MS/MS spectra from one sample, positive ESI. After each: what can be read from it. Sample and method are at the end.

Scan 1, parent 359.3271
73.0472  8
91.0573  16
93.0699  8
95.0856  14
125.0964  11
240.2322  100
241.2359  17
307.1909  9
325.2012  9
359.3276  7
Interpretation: Fragment formulas: 240.2322 C15H30NO+, 125.0964 C8H13O+, 95.0856 C7H11+, 93.0699 C7H9+. Tentative composition C20H43N2O3+. Confidence 0.79. Elutes at 4.1 min.

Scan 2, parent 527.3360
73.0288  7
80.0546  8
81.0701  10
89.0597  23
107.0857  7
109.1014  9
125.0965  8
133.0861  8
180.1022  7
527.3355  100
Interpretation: Small ions: 109.1014 C8H13+, 89.0597 C4H9O2+, 81.0701 C6H9+. Often a marker: 89.0597 (polyethylene glycol unit); isomers are possible. Elutes at 3.7 min.

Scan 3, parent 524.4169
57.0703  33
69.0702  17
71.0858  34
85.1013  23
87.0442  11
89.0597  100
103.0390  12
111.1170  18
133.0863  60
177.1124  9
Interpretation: Fragments: 71.0858 C5H11+, 57.0703 C4H9+. Likely formula C27H54O8 ([M+NH4]+, ion C27H58NO8+). Confidence 0.88. Elutes at 5.9 min.

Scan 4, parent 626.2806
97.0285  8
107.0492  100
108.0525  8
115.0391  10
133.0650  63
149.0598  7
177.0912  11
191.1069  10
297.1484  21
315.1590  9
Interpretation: Assigned ions: 297.1484 C19H21O3+, 177.0912 C11H13O2+, 133.0650 C9H9O+, 107.0492 C7H7O+. Tentatively O=C(CCc1ccc(O)cc1)CC(CCc1ccc(O)cc1)OC1OCC(O)C(OC2OC(CO)C(O)C(O)C2O)C1O or a related isomer (C30H40O13, [M+NH4]+). Class: Diarylheptanoids. Confidence 0.53. Elutes at 3.1 min.
Possible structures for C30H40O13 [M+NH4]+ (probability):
  O=C(CCc1ccc(O)cc1)CC(CCc1ccc(O)cc1)OC1OC(CO)C(O)C(O)C1OC1OCC(O)(CO)C1O 5%
  O=C(CCc1ccc(O)cc1)CC(CCc1ccc(O)cc1)OC1OC(COC2OC(CO)C(O)C2O)C(O)C(O)C1O 4%
  O=C(CCc1ccc(O)cc1)CC(CCc1ccc(O)cc1)OC1OC(COC2OCC(O)(CO)C2O)C(O)C(O)C1O 4%
  O=C(CCc1ccc(O)cc1)CC(CCc1ccc(O)cc1)OC1OCC(O)C(OC2OC(CO)C(O)C(O)C2O)C1O 3%
  something else 84%

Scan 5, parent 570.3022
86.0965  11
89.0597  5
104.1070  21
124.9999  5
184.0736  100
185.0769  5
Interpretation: Small ions: 104.1070 C5H14NO+, 86.0965 C5H12N+. Often a marker: 104.1070 (choline); isomers are possible. Tentative formulas, best first: C27H44N3O10+ (93% of fragment height). Elutes at 3.3 min.

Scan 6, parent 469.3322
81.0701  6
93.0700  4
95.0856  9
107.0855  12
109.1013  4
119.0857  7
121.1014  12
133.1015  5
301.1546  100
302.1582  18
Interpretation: Fragment formulas: 121.1014 C9H13+, 119.0857 C9H11+, 107.0855 C8H11+, 95.0856 C7H11+. The ion is C30H45O4+. Much of the strong signal is not assigned to this ion. Elutes at 3.8 min.

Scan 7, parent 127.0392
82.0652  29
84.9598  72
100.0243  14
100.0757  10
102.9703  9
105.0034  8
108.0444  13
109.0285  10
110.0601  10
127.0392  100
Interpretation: Losses from the precursor: H2O to 109.0285. Tentative composition C6H7O3+. Another ion of the same compound would help confirm this. Much of the strong signal is not assigned to this ion. Elutes at 9.0 min.

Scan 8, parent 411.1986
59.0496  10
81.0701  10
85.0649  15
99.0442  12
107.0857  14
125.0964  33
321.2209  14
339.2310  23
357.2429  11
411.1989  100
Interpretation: Likely formula C19H32O8 ([M+Na]+, ion C19H32NaO8+). Another ion of the same compound would help confirm this. Confidence 0.72. Elutes at 3.7 min.

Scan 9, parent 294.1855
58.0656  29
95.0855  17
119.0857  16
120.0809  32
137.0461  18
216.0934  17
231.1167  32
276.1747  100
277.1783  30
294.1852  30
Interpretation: Losses from the precursor: H2O to 276.1747. Peaks explained: 276.1747 C20H22N+, 231.1167 C18H15+, 120.0809 C8H10N+, 119.0857 C9H11+, 95.0855 C7H11+, 58.0656 C3H8N+. Tentatively CN(C)CCCC1(O)c2ccccc2C=Cc2ccccc21 or a related isomer (C20H23NO, [M+H]+). Confidence 0.51. Elutes at 3.0 min.
Possible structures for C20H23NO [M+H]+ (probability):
  E-10-Hydroxyamitriptyline, CN(C)CCC=C1c2ccccc2CC(O)c2ccccc21 30%
  CN(C)CCCC1(O)c2ccccc2C=Cc2ccccc21 30%
  CN(C)CCCC1(O)C=c2ccccc2=Cc2ccccc21 7%
  something else 33%

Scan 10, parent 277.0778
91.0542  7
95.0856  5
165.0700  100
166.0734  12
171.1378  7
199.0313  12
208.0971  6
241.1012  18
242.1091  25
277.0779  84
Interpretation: Losses from the precursor: HCl to 241.1012, C6H6 to 199.0313. Peaks explained: 241.1012 C19H13+, 199.0313 C13H8Cl+, 165.0700 C13H9+. [M+H-H2O]+ of C19H15ClO; best candidate, uncertain: (2-Chlorophenyl)diphenylmethanol, OC(c1ccccc1)(c1ccccc1)c1ccccc1Cl. Class: Triphenyl compounds. Confidence 0.67. Elutes at 4.0 min.
Possible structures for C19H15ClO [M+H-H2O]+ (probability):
  (2-Chlorophenyl)diphenylmethanol, OC(c1ccccc1)(c1ccccc1)c1ccccc1Cl 67%
  (4-chlorophenyl)-diphenylmethanol, OC(c1ccccc1)(c1ccccc1)c1ccc(Cl)cc1 3%
  something else 30%

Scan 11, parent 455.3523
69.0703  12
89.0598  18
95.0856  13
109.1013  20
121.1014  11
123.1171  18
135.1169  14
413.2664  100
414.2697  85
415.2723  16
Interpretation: Assigned ions: 135.1169 C10H15+, 123.1171 C9H15+, 109.1013 C8H13+, 95.0856 C7H11+. The ion is C30H47O3+. Much of the strong signal is not assigned to this ion. Elutes at 4.7 min.

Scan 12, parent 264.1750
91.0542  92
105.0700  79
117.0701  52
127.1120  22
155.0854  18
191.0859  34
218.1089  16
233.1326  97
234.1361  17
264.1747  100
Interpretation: Losses from the precursor: CH5N to 233.1326. Peaks explained: 233.1326 C18H17+, 105.0700 C8H9+, 91.0542 C7H7+. [M+H]+ of C19H21N, probably Nortriptyline, CNCCC=C1c2ccccc2CCc2ccccc21. Class: Dibenzocycloheptenes. Confidence 0.71. Elutes at 3.8 min.
Possible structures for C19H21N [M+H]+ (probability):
  Nortriptyline, CNCCC=C1c2ccccc2CCc2ccccc21 71%
  something else 29%

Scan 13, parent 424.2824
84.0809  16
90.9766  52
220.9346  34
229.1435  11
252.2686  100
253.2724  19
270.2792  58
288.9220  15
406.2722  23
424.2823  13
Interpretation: Losses from the precursor: H2O to 406.2722. Fragments: 270.2792 C17H36NO+, 252.2686 C17H34N+. Tentative composition C20H43NO6P+. Class: Glycerophospholipids. Confidence 0.69. Elutes at 5.1 min.
